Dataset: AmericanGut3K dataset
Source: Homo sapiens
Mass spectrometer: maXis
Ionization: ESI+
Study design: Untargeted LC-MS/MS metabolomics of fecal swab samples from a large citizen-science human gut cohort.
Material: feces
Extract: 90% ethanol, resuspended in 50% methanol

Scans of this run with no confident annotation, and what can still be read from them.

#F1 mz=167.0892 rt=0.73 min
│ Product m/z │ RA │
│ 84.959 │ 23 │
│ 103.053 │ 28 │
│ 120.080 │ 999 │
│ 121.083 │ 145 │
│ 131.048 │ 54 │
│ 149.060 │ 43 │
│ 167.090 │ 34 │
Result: Likely Phenylalanine, NC(Cc1ccccc1)C(=O)O (C9H11NO2, [M+H]+). Class: Carboxylic acids and derivatives. What was isolated is the M+1 isotope of that ion. (p = 0.85)

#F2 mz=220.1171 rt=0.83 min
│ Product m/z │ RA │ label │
│ 85.066 │ 33 │  │
│ 87.082 │ 26 │  │
│ 90.054 │ 280 │ C3H8NO2+ │
│ 91.048 │ 13 │  │
│ 95.049 │ 13 │ C6H7O+ │
│ 100.901 │ 27 │  │
│ 103.068 │ 20 │  │
│ 104.077 │ 14 │  │
│ 116.032 │ 61 │  │
│ 130.083 │ 11 │  │
│ 132.104 │ 51 │  │
│ 132.893 │ 13 │  │
│ 136.933 │ 12 │  │
│ 142.081 │ 12 │  │
│ 149.133 │ 13 │  │
│ 151.980 │ 12 │  │
│ 173.134 │ 24 │  │
│ 174.107 │ 22 │  │
│ 176.929 │ 15 │  │
│ 184.095 │ 131 │  │
│ 184.907 │ 12 │  │
│ 195.060 │ 14 │  │
│ 196.979 │ 12 │  │
│ 197.015 │ 12 │  │
│ 198.010 │ 14 │  │
│ 202.108 │ 205 │ C9H16NO4+ │
│ 203.108 │ 20 │  │
│ 220.117 │ 999 │ C9H18NO5+ (precursor) │
Result: [M+H]+ of C9H17NO5; best candidate, uncertain: pantothenic acid, CC(C)(CO)C(O)C(=O)NCCC(=O)O. This scan alone may not settle the call. (p = 0.53).
Candidates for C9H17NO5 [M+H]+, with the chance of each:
  pantothenic acid, CC(C)(CO)C(O)C(=O)NCCC(=O)O, p=0.53
  not listed, p=0.47

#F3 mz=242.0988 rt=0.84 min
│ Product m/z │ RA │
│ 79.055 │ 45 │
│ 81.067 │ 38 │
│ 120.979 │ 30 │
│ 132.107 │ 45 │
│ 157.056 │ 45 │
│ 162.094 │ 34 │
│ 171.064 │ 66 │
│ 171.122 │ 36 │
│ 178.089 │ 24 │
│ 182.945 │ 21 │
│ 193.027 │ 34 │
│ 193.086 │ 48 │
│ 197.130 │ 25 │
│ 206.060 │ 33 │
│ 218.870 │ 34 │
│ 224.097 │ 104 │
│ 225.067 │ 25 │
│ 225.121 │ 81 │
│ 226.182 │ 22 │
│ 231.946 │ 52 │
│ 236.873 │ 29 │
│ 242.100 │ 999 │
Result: Ion formula probably C9H17NNaO5+. This scan alone may not settle the call.

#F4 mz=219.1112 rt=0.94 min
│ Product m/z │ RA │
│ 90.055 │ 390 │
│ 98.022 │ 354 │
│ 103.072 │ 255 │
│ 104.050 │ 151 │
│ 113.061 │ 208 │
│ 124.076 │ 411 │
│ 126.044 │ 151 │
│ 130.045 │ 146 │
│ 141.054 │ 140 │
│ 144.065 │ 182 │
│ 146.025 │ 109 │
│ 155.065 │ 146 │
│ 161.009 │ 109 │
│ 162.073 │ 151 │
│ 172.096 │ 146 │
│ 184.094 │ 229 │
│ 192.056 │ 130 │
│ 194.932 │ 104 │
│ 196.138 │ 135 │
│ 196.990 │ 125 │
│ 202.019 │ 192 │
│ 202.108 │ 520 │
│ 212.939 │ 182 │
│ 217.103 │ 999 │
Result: Ion formula probably C12H15N2O2+. This scan alone may not settle the call.

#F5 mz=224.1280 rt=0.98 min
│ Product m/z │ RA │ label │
│ 84.956 │ 57 │  │
│ 92.934 │ 70 │  │
│ 96.012 │ 94 │  │
│ 97.987 │ 44 │ C3NO3+ │
│ 103.041 │ 50 │  │
│ 121.027 │ 347 │  │
│ 121.055 │ 68 │  │
│ 122.912 │ 70 │  │
│ 127.018 │ 47 │  │
│ 141.949 │ 73 │  │
│ 149.113 │ 76 │  │
│ 163.025 │ 60 │  │
│ 163.095 │ 110 │  │
│ 165.053 │ 999 │ C9H9O3+ │
│ 165.099 │ 78 │  │
│ 166.060 │ 73 │  │
│ 177.010 │ 50 │  │
│ 189.131 │ 107 │  │
│ 195.017 │ 76 │  │
│ 203.038 │ 133 │  │
│ 209.099 │ 164 │  │
│ 217.080 │ 73 │  │
│ 224.127 │ 934 │ C12H18NO3+ (precursor) │
Result: Ion formula probably C12H18NO3+. Class: Benzene and substituted derivatives. (p = 0.79)

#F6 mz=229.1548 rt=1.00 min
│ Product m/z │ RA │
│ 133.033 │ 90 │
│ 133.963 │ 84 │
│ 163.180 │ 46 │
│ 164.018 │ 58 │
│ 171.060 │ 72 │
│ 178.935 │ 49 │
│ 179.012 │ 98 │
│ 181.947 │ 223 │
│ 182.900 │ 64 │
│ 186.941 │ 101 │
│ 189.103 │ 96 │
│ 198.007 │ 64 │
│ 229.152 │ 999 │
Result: Composition C11H21N2O3+; not identified further. This scan alone may not settle the call.

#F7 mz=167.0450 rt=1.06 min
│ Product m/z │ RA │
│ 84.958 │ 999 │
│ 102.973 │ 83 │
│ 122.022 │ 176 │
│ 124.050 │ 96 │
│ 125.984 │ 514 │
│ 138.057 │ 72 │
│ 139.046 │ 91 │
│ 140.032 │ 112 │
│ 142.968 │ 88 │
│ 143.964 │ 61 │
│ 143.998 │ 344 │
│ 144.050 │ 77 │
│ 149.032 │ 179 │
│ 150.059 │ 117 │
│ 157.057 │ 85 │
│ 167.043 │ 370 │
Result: Composition C7H7N2O3+; not identified further. This scan alone may not settle the call. Some main peaks are unassigned, so the spectrum may be mixed.

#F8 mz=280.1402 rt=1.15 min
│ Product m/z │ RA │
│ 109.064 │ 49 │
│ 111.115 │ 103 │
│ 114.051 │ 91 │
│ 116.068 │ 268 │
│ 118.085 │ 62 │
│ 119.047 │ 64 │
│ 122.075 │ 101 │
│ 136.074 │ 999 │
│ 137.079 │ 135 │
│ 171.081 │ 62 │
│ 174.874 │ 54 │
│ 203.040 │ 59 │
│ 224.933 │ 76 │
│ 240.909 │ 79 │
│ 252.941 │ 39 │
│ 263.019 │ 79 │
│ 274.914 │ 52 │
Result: Ion formula probably C11H22NO7+. This scan alone may not settle the call.

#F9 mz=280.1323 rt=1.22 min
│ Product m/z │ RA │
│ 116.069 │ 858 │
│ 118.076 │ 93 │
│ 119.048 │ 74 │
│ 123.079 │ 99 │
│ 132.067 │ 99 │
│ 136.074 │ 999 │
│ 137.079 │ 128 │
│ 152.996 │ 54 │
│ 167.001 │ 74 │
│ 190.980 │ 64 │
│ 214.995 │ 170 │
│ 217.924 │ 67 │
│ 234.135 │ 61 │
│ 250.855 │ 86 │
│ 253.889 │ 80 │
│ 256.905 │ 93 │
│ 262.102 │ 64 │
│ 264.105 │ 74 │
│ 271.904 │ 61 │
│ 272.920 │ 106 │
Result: Ion formula probably C18H18NO2+. This scan alone may not settle the call. Some main peaks are unassigned, so the spectrum may be mixed.

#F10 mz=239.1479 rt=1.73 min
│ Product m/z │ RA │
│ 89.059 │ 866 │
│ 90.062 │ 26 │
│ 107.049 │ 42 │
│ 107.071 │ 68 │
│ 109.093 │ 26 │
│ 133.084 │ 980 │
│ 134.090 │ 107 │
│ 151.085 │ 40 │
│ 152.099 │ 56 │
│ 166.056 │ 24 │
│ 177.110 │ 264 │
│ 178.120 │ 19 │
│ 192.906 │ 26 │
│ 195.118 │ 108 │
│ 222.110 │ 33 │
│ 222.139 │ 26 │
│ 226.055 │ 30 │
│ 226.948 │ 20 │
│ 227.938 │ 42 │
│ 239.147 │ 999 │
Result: Composition C10H23O6+; not identified further. This scan alone may not settle the call.

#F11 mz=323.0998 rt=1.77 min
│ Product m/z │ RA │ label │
│ 145.016 │ 92 │  │
│ 157.096 │ 39 │  │
│ 163.020 │ 29 │  │
│ 172.078 │ 35 │  │
│ 172.134 │ 44 │  │
│ 189.041 │ 60 │ C6H10N2O3P+ │
│ 205.033 │ 31 │  │
│ 207.048 │ 82 │  │
│ 233.067 │ 130 │ C8H14N2O4P+ │
│ 234.066 │ 34 │  │
│ 239.077 │ 30 │  │
│ 239.928 │ 38 │  │
│ 251.078 │ 154 │ C8H16N2O5P+ │
│ 252.085 │ 52 │  │
│ 253.065 │ 41 │  │
│ 262.110 │ 30 │  │
│ 264.013 │ 31 │  │
│ 277.037 │ 49 │  │
│ 277.095 │ 999 │ C10H18N2O5P+ │
│ 278.097 │ 104 │  │
│ 279.096 │ 32 │  │
│ 295.105 │ 88 │ C10H20N2O6P+ │
│ 296.109 │ 34 │  │
│ 297.896 │ 41 │  │
│ 299.044 │ 30 │  │
│ 307.247 │ 38 │  │
│ 317.164 │ 34 │  │
│ 323.096 │ 30 │ C11H20N2O7P+ (precursor) │
Result: [M+H]+ of C11H19N2O7P; best candidate, uncertain: CC(C)(C)c1onc(OCP(=O)(O)O)c1CC(N)C(=O)O. This scan alone may not settle the call. (p = 0.61).
Candidates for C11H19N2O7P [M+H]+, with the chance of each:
  CC(C)(C)c1onc(OCP(=O)(O)O)c1CC(N)C(=O)O, p=0.61
  not listed, p=0.39

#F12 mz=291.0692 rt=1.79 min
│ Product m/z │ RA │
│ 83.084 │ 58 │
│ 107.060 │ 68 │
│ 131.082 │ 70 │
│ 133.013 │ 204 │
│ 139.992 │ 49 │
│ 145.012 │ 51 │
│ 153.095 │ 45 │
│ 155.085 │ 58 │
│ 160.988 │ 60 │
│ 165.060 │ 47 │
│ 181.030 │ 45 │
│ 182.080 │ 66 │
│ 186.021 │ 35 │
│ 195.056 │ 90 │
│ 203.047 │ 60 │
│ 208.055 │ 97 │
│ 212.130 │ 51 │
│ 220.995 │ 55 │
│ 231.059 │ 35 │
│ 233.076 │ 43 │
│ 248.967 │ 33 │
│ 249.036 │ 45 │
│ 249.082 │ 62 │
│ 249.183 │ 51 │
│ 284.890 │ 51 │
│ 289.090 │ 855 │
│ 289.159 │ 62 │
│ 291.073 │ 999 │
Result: By mass alone: 155.085 C12H11+, 107.060 C6H7N2+.

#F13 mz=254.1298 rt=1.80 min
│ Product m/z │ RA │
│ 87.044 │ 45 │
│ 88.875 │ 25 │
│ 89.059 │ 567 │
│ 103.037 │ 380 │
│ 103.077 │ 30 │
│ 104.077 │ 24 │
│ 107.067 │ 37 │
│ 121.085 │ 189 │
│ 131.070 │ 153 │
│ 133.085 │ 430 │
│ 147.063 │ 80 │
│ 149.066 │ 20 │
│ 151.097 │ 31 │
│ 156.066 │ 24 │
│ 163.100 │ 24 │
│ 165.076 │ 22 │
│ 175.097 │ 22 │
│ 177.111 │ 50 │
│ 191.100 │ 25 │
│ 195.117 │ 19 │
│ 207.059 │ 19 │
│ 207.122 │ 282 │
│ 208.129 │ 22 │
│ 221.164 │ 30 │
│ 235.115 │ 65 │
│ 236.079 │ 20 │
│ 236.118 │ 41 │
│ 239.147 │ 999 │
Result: No annotation.

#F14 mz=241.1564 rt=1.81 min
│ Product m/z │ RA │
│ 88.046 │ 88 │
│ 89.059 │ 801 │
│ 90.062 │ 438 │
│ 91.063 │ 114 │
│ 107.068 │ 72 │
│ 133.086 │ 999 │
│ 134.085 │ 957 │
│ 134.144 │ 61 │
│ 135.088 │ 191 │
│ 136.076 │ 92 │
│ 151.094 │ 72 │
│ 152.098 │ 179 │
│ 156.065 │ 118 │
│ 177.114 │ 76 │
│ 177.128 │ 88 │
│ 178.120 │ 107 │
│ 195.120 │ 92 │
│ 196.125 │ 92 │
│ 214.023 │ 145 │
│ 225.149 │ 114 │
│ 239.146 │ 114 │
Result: By mass alone: 156.065 C7H10NO3+, 136.076 C8H10NO+, 133.086 C6H13O3+. Commonly read as 133.086 (polyethylene glycol unit), though other structures fit.

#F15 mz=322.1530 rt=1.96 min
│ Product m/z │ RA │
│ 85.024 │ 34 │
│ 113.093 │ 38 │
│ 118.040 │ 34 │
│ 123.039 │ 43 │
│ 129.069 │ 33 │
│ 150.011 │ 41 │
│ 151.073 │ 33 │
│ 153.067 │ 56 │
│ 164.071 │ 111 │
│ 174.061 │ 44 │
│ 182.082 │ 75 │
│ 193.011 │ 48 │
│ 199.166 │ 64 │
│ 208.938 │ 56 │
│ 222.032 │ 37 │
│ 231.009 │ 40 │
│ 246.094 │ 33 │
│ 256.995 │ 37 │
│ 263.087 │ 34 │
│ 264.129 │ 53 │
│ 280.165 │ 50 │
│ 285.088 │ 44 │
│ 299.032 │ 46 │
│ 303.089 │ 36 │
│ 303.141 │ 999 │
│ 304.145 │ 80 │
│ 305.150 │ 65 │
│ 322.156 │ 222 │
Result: Ion formula probably C19H20N3O2+. This scan alone may not settle the call.

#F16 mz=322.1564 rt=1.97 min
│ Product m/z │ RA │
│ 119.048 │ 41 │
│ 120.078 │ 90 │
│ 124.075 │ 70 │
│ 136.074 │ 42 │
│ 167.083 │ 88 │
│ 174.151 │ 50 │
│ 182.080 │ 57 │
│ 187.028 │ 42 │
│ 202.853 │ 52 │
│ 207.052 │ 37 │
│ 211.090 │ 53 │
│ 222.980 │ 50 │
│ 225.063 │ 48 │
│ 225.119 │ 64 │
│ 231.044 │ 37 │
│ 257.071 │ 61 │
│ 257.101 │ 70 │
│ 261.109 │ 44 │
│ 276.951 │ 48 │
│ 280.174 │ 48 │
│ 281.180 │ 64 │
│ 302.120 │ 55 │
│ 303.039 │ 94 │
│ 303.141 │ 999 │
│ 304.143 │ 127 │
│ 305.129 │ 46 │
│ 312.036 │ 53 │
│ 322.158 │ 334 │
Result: Ion formula probably C19H20N3O2+. This scan alone may not settle the call.

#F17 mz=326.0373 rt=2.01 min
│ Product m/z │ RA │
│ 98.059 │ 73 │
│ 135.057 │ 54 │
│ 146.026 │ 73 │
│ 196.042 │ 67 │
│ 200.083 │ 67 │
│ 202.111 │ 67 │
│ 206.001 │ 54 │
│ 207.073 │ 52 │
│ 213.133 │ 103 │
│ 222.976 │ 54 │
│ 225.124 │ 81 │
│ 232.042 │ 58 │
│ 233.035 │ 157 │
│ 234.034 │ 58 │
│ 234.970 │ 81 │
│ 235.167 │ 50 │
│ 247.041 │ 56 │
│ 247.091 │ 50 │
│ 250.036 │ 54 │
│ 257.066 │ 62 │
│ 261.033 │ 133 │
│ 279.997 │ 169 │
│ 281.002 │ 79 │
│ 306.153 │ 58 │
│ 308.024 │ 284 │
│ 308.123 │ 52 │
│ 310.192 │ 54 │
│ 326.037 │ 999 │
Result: Ion formula probably C11H12N5O3S2+. This scan alone may not settle the call.

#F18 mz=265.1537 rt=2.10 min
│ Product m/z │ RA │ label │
│ 96.043 │ 83 │  │
│ 105.062 │ 143 │  │
│ 107.082 │ 53 │ C3H11N2O2+ │
│ 118.082 │ 63 │  │
│ 119.075 │ 93 │  │
│ 120.057 │ 73 │  │
│ 120.080 │ 999 │ C8H10N+ │
│ 121.081 │ 176 │  │
│ 124.076 │ 100 │ C7H10NO+ │
│ 130.051 │ 120 │  │
│ 175.062 │ 110 │ C10H9NO2+• │
│ 176.126 │ 67 │  │
│ 191.981 │ 97 │  │
│ 193.122 │ 53 │ C12H17O2+ │
│ 221.061 │ 83 │  │
│ 227.170 │ 77 │  │
│ 228.073 │ 77 │  │
│ 235.150 │ 57 │  │
│ 241.019 │ 77 │  │
│ 241.052 │ 150 │  │
│ 265.153 │ 373 │ C14H21N2O3+ (precursor) │
Result: Likely formula C14H20N2O3 ([M+H]+, ion C14H21N2O3+). (p = 0.87).
Candidates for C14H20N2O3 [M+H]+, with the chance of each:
  Phenylalanylvaline, CC(C)C(NC(=O)C(N)Cc1ccccc1)C(=O)O, p=0.18
  not listed, p=0.82

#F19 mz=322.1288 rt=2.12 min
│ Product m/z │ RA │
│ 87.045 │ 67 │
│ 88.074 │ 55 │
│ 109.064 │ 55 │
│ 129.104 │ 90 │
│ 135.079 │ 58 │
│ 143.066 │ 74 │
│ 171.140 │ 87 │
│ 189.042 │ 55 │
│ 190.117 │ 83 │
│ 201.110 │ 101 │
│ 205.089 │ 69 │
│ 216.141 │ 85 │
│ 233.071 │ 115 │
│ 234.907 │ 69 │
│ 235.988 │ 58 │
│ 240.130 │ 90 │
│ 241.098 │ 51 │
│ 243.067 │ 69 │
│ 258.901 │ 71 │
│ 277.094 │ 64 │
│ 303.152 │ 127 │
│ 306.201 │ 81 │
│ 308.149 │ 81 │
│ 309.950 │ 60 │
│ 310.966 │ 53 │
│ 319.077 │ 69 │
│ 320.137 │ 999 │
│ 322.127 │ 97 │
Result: Ion formula probably C17H16N5O2+. This scan alone may not settle the call.
